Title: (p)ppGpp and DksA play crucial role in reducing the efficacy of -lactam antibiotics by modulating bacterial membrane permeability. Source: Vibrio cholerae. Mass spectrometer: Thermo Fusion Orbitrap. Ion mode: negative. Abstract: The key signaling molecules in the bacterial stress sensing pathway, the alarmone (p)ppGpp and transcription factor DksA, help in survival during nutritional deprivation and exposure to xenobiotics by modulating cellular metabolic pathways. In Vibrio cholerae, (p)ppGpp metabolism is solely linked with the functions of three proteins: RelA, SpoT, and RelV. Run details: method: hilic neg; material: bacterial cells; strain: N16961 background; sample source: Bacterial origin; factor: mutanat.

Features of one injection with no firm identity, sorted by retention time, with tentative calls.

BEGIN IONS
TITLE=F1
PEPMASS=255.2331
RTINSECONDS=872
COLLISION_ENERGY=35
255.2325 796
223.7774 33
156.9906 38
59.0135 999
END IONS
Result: Likely formula C16H32O2 ([M-H]-, ion C16H31O2-). (p = 0.78).
Fragment ions: 255.2325: C16H31O2- precursor; 59.0135: C2H3O2-
Possible structures for C16H32O2 [M-H]- (probability): 0.09 tetradecan-7-yl acetate, CCCCCCCC(CCCCCC)OC(C)=O; 0.08 tetradecan-2-yl acetate, CCCCCCCCCCCCC(C)OC(C)=O; 0.08 Tetradecyl acetate, CCCCCCCCCCCCCCOC(C)=O; 0.06 tetradecan-6-yl acetate, CCCCCCCCC(CCCCC)OC(C)=O; 0.04 tetradecan-4-yl acetate, CCCCCCCCCCC(CCC)OC(C)=O; 0.65 something else

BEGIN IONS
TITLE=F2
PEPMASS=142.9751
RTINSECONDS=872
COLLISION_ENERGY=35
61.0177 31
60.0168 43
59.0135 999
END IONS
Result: Tentative composition C2H4ClO5-. Another ion of the same compound would help confirm this. (p = 0.73) The spectrum may be mixed.

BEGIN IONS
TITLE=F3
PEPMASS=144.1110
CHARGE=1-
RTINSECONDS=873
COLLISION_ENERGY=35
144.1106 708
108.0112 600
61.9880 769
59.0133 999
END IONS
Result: Tentative composition C8H15O2-. What was isolated is the M+1 isotope of that ion.

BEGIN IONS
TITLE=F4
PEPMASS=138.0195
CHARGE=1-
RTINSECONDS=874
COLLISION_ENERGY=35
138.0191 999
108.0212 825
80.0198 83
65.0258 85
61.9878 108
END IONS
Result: Ion formula C6H4NO3-; adduct and structure open.

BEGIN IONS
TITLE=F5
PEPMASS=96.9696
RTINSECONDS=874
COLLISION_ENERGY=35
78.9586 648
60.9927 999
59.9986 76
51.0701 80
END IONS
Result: Likely formula CH3ClO3 ([M-H]-, ion CH2ClO3-). This scan alone may not settle the call. (p = 0.82).
Fragment ions: 78.9586: CClO2- (H2O lost); 60.9927: CHO3- (HCl lost)
Possible structures (probability): 0.24 chloromethanetriol, OC(O)(O)Cl as [M-H]-; 0.06 Carbonic acid, O=C(O)O as [M+Cl]-; 0.70 something else

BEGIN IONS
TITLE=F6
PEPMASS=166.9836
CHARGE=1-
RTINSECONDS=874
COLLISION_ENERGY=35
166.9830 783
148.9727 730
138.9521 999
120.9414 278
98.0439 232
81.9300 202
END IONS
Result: Likely inorganic or metal-containing ion. (p = 0.65)

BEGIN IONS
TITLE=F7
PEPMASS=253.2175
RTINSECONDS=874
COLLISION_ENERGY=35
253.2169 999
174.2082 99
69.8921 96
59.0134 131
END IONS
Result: Tentative composition C16H29O2-.

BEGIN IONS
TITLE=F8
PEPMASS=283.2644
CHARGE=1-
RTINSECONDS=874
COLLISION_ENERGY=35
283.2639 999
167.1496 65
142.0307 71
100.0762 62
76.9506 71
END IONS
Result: Tentative composition C18H35O2-.

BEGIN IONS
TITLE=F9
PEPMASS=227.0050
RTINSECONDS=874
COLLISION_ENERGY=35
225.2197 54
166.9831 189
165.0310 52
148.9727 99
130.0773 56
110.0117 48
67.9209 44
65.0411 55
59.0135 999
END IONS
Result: Neutral losses: C2H4O2 to 166.9831.

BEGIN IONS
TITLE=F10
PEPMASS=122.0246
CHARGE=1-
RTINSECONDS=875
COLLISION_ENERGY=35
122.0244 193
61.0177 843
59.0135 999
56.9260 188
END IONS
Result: Ion formula C6H4NO2-; adduct and structure open. This scan alone may not settle the call.

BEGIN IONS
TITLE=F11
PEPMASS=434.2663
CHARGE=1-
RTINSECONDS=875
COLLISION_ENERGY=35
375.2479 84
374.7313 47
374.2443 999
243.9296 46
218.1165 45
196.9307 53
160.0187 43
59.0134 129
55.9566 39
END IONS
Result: Likely formula C21H33N3O3 ([M+CH3COO]-, ion C23H36N3O5-). (p = 0.77).
Fragment ions: 374.2443: C21H32N3O3- (C2H4O2 lost); 59.0134: C2H3O2-
Possible structures for C21H33N3O3 [M+CH3COO]- (probability): 0.41 CC(C)(C)C(=O)Nc1cc(NC(=O)C(C)(C)C)cc(NC(=O)C(C)(C)C)c1; 0.04 N-[3,5-bis(3-methylbutanoylamino)phenyl]-3-methylbutanamide, CC(C)CC(=O)Nc1cc(NC(=O)CC(C)C)cc(NC(=O)CC(C)C)c1; 0.55 something else

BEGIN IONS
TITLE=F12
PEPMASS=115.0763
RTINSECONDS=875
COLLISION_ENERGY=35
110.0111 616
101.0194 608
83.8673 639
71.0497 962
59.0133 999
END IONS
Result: Tentative composition C6H11O2-. (p = 0.64) The spectrum may be mixed.
Fragment ions: 71.0497: C4H7O- (C2H4O lost); 59.0133: C2H3O2- (C4H8 lost)

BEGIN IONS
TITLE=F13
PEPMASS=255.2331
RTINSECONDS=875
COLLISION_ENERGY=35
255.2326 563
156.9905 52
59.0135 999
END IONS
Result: Likely formula C16H32O2 ([M-H]-, ion C16H31O2-). (p = 0.76).
Fragment ions: 255.2326: C16H31O2- precursor; 59.0135: C2H3O2-
Possible structures for C16H32O2 [M-H]- (probability): 0.13 Tetradecyl acetate, CCCCCCCCCCCCCCOC(C)=O; 0.87 something else

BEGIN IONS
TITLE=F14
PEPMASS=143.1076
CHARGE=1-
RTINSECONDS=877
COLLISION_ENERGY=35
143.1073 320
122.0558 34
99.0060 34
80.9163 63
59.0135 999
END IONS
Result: Likely formula C8H16O2 ([M-H]-, ion C8H15O2-). (p = 0.79).
Fragment ions: 143.1073: C8H15O2- precursor; 59.0135: C2H3O2- (C6H12 lost)
Possible structures for C8H16O2 [M-H]- (probability): 0.33 octanoate, CCCCCCCC(=O)O; 0.04 Hexyl acetate, CCCCCCOC(C)=O; 0.63 something else

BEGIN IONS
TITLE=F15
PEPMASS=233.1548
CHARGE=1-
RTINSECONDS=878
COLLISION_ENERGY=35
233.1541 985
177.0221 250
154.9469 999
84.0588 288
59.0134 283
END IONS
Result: Tentative composition C15H21O2-.

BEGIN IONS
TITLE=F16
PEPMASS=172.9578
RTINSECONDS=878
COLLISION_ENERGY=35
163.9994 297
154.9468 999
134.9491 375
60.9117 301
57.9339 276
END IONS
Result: Likely inorganic or metal-containing ion. (p = 0.65)

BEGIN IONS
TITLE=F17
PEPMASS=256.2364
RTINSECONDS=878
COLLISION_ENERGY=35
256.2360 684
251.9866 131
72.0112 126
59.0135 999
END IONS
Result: Likely formula C16H32O2 ([M-H]-, ion C16H31O2-). What was isolated is the M+1 isotope of that ion. (p = 0.77)

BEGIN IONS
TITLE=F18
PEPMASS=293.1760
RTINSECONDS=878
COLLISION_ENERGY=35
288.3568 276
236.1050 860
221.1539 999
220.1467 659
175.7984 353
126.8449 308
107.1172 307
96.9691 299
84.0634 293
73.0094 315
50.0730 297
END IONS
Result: Ion formula C17H25O4-; adduct and structure open. This scan alone may not settle the call. (p = 0.96).
Fragment ions: 236.1050: C13H16O4-•; 221.1539: C14H21O2- (C3H4O2 lost); 220.1467: C14H20O2-•

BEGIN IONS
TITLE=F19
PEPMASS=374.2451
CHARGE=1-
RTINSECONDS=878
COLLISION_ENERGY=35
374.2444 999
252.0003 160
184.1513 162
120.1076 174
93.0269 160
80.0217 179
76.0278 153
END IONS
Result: Tentative composition C21H32N3O3-. Another ion of the same compound would help confirm this.
